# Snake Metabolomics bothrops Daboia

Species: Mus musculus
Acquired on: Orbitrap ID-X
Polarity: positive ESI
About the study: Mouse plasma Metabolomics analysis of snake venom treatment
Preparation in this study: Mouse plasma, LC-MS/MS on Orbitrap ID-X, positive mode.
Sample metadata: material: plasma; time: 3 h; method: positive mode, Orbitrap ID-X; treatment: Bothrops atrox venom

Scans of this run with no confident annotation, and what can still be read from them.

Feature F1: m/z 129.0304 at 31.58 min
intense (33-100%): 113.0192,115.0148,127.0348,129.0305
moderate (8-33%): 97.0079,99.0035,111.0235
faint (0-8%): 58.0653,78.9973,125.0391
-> Reads as magnesium adduct ion (MgC6H5N2+). (p = 0.94)

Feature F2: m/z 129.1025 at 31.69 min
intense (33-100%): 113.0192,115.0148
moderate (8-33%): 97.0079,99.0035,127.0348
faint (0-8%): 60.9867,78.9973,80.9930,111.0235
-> Composition C6H13N2O+; not identified further. Possibly formed in the source. Much of the strong signal is not assigned to this ion.

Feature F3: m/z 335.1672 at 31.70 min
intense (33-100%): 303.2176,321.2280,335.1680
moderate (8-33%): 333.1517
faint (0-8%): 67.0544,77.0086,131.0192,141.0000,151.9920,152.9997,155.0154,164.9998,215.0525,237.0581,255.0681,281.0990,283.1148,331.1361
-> Reads as iron adduct ion (FeC18H31O2+). (p = 0.74)

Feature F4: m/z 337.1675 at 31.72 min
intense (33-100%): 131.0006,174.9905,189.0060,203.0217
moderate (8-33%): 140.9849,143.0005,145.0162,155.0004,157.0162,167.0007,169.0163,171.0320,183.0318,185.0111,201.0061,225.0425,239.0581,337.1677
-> Reads as metal adduct ion. (p = 0.88)

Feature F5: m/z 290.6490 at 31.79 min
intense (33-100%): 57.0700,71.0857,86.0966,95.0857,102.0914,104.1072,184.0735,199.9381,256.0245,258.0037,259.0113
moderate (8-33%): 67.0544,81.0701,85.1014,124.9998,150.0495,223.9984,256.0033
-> No confident formula. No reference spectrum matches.

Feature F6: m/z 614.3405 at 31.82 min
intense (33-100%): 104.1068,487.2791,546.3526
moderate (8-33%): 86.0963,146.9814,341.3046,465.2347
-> No confident formula. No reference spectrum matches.

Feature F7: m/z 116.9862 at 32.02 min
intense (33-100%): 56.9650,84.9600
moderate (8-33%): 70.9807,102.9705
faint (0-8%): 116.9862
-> Reads as inorganic or metal-containing ion. (p = 0.80)

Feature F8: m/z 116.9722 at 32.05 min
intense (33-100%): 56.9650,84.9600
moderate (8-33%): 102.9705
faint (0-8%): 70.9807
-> Reads as inorganic or metal-containing ion. (p = 0.80)
